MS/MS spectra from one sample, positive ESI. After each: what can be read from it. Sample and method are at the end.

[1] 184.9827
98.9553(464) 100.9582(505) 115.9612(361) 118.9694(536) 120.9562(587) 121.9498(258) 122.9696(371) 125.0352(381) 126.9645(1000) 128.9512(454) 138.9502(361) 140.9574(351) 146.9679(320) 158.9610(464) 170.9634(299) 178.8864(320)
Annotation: Reads as inorganic or metal-containing ion. Estimated probability 0.65. tR 2.3 min.

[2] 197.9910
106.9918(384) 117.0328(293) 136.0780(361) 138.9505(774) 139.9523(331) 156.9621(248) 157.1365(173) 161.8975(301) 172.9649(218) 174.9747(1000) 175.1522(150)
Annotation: Reads as inorganic or metal-containing ion. Estimated probability 0.65. tR 1.9 min.

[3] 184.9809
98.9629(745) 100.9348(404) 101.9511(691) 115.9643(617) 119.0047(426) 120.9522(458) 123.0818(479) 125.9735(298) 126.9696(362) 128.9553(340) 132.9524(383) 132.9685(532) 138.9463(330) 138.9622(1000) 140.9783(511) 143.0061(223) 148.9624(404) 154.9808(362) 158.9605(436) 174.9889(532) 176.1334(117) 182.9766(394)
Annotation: Reads as inorganic or metal-containing ion. Estimated probability 0.65. tR 1.8 min.

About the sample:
MS platform: maXis
Sample: material: filtrate of organisms from ARMS plate; setting: coral reef ARMS plate
Dataset: Indonesian Coral Reef ARMS
Keywords: SILAC, Yeast
